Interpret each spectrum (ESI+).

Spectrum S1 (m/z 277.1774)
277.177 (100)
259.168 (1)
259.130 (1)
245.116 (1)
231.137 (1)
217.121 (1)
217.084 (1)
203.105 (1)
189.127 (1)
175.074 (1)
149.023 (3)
Ion formula C15H26NaO3+; adduct and structure open. This ion alone may not settle the call. Eluted at 8.1 min.

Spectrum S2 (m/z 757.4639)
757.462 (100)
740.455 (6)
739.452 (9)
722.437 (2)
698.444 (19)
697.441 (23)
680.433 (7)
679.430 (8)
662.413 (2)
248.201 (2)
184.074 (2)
Best ion formula, uncertain: C42H65N2O10+. This scan alone may not settle the call. Eluted at 8.1 min.
Peak assignments: 679.430: C40H59N2O7+ (loss of C2H6O3) | 680.433: C37H62NO10+ (loss of C5H3N) | 697.441: C40H61N2O8+ (loss of C2H4O2) | 739.452: C42H63N2O9+ (loss of H2O) | 757.462: C42H65N2O10+ (precursor)

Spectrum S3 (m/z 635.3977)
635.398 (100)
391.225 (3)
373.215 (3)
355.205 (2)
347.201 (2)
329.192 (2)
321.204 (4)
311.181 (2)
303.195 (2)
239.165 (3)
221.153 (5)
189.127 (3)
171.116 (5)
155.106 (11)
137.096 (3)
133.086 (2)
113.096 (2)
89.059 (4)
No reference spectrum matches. No formula scored well. Small ions: 171.116 C13H15+, 155.106 C9H15O2+, 137.096 C9H13O+, 113.096 C7H13O+, 89.059 C4H9O2+. Possible markers: 89.059 (polyethylene glycol unit). Eluted at 7.6 min.

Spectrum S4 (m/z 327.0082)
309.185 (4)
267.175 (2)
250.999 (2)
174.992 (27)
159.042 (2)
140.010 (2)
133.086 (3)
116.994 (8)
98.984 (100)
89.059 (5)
Best ion formula, uncertain: C9H19Cl3O4P+. Eluted at 8.2 min.
Chance of each structure for C9H18Cl3O4P [M+H]+: Tris(1-chloro-2-propyl)phosphate, CC(CCl)OP(=O)(OC(C)CCl)OC(C)CCl: 0.30 | Tris(2-chloropropyl) phosphate, CC(Cl)COP(=O)(OCC(C)Cl)OCC(C)Cl: 0.04 | none of these: 0.66

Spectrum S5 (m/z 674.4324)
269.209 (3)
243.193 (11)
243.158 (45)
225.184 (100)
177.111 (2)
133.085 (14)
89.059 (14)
Ion C31H64NO14+, likely [M+NH4]+ of C31H60O14; structure open. This scan alone may not settle the call. Eluted at 7.8 min.
Peak assignments: 89.059: C4H9O2+ | 133.085: C6H13O3+ | 225.184: C14H25O2+ | 243.158: C13H23O4+

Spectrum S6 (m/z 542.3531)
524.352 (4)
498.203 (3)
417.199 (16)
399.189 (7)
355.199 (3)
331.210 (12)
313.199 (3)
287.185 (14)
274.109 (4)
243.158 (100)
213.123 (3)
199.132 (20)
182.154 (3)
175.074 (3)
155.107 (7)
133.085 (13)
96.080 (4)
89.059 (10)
Ion C25H52NO11+, likely [M+NH4]+ of C25H48O11; structure open. This scan alone may not settle the call. Eluted at 6.9 min.
Peak assignments: 89.059: C4H9O2+ | 133.085: C6H13O3+ | 155.107: C9H15O2+ | 199.132: C11H19O3+ | 243.158: C13H23O4+ | 287.185: C15H27O5+
Chance of each structure for C25H48O11 [M+NH4]+: O=C(O)CCCCCCCCCC(=O)OCCOCCOCCOCCOCCOCCOCCO (in silico): 0.15 | none of these: 0.85

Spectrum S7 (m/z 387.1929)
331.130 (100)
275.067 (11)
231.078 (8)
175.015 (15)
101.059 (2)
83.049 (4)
Best ion formula, uncertain: C21H32KO4+. This ion alone may not settle the call. Eluted at 8.4 min.
Peak assignments: 175.015: C8H8KO2+ | 231.078: C12H16KO2+ | 275.067: C13H16KO4+ | 331.130: C17H24KO4+ (loss of C4H8)

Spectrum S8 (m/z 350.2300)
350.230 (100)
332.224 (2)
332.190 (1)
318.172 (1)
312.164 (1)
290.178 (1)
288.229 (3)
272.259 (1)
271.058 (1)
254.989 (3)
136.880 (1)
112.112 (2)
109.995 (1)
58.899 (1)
Best ion formula, uncertain: C18H33NNaO4+. Eluted at 7.9 min.

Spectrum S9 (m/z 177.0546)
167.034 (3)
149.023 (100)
Ion C10H9O3+, likely [M+H]+ of C10H8O3; structure open. Eluted at 7.8 min.
Peak assignments: 149.023: C8H5O3+ (loss of C2H4)
Chance of each structure: Monoethyl phthalate, CCOC(=O)c1ccccc1C(=O)O as [M+H-H2O]+: 0.14 | 3,4-dihydro-2-benzoxepine-1,5-dione, O=C1CCOC(=O)c2ccccc21 as [M+H]+: 0.05 | none of these: 0.81

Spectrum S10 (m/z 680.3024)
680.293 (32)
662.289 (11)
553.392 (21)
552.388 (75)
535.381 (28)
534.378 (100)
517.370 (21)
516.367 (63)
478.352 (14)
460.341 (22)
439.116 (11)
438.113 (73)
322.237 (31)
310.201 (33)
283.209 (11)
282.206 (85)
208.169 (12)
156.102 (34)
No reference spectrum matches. No formula scored well. Precursor loses H2O to 662.289. Small ions: 156.102 C8H14NO2+. Eluted at 8.1 min.

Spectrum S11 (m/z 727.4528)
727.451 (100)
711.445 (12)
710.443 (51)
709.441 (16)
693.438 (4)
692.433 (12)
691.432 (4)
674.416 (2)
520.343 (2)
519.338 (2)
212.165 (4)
Best ion formula, uncertain: C41H63N2O9+. This scan alone may not settle the call. Eluted at 7.3 min.

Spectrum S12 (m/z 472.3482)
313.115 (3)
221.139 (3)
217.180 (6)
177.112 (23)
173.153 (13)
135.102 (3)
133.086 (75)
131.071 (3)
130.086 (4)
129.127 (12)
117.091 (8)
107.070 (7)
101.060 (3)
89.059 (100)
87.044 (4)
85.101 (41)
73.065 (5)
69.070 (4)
Tentatively CCCCCCOCCOCCOCCOCCOCCOCCOCCOCCO (C22H46O9, [M+NH4]+). Eluted at 7.4 min.
Peak assignments: 73.065: C4H9O+ | 85.101: C6H13+ | 89.059: C4H9O2+ | 107.070: C4H11O3+ | 117.091: C6H13O2+ | 129.127: C8H17O+ | 133.086: C6H13O3+ | 173.153: C10H21O2+ | 177.112: C8H17O4+ | 217.180: C12H25O3+
Chance of each structure for C22H46O9 [M+NH4]+: CCCCCCOCCOCCOCCOCCOCCOCCOCCOCCO: 0.59 | CCC(C)CCOCCOCCOCCOCCOCCOCCOCCOCCO: 0.08 | none of these: 0.33

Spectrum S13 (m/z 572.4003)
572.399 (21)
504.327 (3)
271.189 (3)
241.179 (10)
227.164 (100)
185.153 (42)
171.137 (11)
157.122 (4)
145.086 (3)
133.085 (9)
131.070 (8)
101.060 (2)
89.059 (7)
Best ion formula, uncertain: C27H58NO11+. The call may need more than this one scan. Eluted at 8.4 min.
Peak assignments: 89.059: C4H9O2+ | 131.070: C6H11O3+ | 133.085: C6H13O3+ | 171.137: C10H19O2+ | 185.153: C11H21O2+ | 227.164: C13H23O3+ | 241.179: C14H25O3+ | 572.399: C27H58NO11+ (precursor)

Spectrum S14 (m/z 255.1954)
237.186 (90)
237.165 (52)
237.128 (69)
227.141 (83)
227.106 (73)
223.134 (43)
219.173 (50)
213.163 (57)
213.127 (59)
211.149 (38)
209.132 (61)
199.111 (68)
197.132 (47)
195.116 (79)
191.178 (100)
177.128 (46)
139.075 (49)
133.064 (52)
Ion formula C15H27O3+; adduct and structure open. Eluted at 8.1 min.

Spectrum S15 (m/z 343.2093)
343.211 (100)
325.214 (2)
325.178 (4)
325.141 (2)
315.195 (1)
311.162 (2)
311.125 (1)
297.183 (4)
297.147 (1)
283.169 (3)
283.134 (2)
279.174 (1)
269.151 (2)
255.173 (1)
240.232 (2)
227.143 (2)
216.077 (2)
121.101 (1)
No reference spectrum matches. No formula scored well. Small ions: 121.101 C9H13+. Eluted at 8.1 min.

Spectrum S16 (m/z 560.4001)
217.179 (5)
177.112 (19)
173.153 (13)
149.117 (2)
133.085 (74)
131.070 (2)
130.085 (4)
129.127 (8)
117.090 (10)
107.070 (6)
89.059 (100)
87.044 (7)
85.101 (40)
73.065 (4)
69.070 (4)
Tentatively CCCCCCOCCOCCOCCOCCOCCOCCOCCOCCOCCOCCO (C26H54O11, [M+NH4]+). Eluted at 7.5 min.
Peak assignments: 69.070: C5H9+ | 85.101: C6H13+ | 87.044: C4H7O2+ | 89.059: C4H9O2+ | 107.070: C4H11O3+ | 117.090: C6H13O2+ | 129.127: C8H17O+ | 133.085: C6H13O3+ | 173.153: C10H21O2+ | 177.112: C8H17O4+ | 217.179: C12H25O3+
Chance of each structure for C26H54O11 [M+NH4]+: CCCCCCOCCOCCOCCOCCOCCOCCOCCOCCOCCOCCO: 0.52 | CCC(C)CCOCCOCCOCCOCCOCCOCCOCCOCCOCCOCCO (in silico): 0.03 | none of these: 0.45

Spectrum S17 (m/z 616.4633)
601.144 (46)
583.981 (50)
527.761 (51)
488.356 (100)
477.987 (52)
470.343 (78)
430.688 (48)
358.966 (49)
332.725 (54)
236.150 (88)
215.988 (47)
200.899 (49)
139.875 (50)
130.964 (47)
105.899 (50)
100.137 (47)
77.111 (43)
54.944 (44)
Ion formula C30H66NO11+; adduct and structure open. This scan alone may not settle the call. Much of the strong signal is not assigned to this ion. Eluted at 8.3 min.

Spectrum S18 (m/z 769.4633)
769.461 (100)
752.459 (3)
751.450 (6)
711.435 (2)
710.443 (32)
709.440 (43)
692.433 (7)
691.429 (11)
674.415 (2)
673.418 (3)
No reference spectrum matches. No formula scored well. Precursor loses H2O to 751.450, C2H4O2 to 709.440. Eluted at 7.6 min.

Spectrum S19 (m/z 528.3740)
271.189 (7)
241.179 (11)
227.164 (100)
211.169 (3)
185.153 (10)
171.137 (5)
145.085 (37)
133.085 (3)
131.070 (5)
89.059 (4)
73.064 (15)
Ion C25H54NO10+, likely [M+NH4]+ of C25H50O10; structure open. This scan alone may not settle the call. Eluted at 8.4 min.
Peak assignments: 73.064: C4H9O+ | 89.059: C4H9O2+ | 131.070: C6H11O3+ | 145.085: C7H13O3+ | 171.137: C10H19O2+ | 185.153: C11H21O2+ | 227.164: C13H23O3+ | 241.179: C14H25O3+ | 271.189: C15H27O4+

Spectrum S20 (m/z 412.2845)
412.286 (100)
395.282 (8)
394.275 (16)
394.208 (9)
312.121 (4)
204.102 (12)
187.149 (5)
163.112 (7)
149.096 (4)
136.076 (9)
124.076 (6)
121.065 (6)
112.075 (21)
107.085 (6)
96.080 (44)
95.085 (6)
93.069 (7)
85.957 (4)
Ion C26H38NO3+, likely [M+H]+ of C26H37NO3; structure open. Eluted at 8.2 min.
Peak assignments: 93.069: C7H9+ | 95.085: C7H11+ | 96.080: C6H10N+ | 107.085: C8H11+ | 112.075: C6H10NO+ | 121.065: C8H9O+ | 124.076: C7H10NO+ | 136.076: C8H10NO+ | 149.096: C10H13O+ | 163.112: C11H15O+ | 204.102: C12H14NO2+ | 412.286: C26H38NO3+ (precursor)
Chance of each structure for C26H37NO3 [M+H]+: Dysolenticin J, CC1(C)C(O)CCC2(C)C3CCC4(C)C(C5=CC(=O)NC5=O)CCC4(C)C3=CCC12: 0.44 | none of these: 0.56

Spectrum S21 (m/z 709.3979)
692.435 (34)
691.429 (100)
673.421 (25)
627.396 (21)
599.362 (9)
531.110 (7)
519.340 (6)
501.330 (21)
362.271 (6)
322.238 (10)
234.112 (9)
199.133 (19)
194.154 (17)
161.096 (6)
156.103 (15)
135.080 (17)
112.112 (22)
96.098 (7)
Ion formula C32H62NaO15+; adduct and structure open. This ion alone may not settle the call. Eluted at 7.3 min.

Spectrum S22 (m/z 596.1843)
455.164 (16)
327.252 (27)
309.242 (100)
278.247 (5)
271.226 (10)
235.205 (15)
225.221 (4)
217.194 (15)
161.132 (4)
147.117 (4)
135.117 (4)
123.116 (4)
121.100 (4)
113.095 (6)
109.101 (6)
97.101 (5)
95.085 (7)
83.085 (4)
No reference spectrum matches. No formula scored well. Precursor loses C2H8NO4P to 455.164. Small ions: 113.095 C7H13O+, 109.101 C8H13+, 95.085 C7H11+. Eluted at 7.9 min.

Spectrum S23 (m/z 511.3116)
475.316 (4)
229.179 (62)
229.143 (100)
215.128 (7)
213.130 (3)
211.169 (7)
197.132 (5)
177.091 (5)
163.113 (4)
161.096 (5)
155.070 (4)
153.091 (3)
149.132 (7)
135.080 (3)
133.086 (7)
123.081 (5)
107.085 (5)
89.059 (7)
Ion C24H47O11+, likely [M+H]+ of C24H46O11; structure open. This scan alone may not settle the call. Eluted at 7.1 min.
Peak assignments: 89.059: C4H9O2+ | 107.085: C8H11+ | 123.081: C8H11O+ | 133.086: C6H13O3+ | 149.132: C11H17+ | 155.070: C8H11O3+ | 161.096: C11H13O+ | 177.091: C11H13O2+ | 197.132: C15H17+ | 211.169: C13H23O2+ | 229.143: C12H21O4+ | 229.179: C13H25O3+

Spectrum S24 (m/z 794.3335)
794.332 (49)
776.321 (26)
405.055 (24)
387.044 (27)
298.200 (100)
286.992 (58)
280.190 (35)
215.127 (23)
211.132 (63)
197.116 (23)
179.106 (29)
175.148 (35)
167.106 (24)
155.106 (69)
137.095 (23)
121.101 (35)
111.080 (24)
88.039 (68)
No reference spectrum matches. No formula scored well. Precursor loses H2O to 776.321. Small ions: 167.106 C10H15O2+, 155.106 C9H15O2+, 137.095 C9H13O+, 121.101 C9H13+, 111.080 C7H11O+, 88.039 C3H6NO2+. Eluted at 8.1 min.

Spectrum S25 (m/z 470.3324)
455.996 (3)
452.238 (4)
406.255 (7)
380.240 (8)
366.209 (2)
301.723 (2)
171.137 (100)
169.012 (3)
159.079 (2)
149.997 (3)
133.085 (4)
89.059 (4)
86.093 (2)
Tentatively CCCCCCCC(=O)OCCOCCOCCOCCOCCOCCOCCO (C22H44O9, [M+NH4]+). Eluted at 8.2 min.
Peak assignments: 133.085: C6H13O3+ | 171.137: C10H19O2+
Chance of each structure for C22H44O9 [M+NH4]+: CCCCCCCC(=O)OCCOCCOCCOCCOCCOCCOCCO: 0.70 | none of these: 0.30

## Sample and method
Source given for the study: environmental samples
MS platform: LTQ Orbitrap Elite
Run details: material: seawater or river water; latitude and longitude as deposited: 32.63 N, 117.14 W; method: LC-MS/MS positive mode, LTQ Orbitrap Elite; extract: PPL solid-phase extraction; setting: surf zone
Title: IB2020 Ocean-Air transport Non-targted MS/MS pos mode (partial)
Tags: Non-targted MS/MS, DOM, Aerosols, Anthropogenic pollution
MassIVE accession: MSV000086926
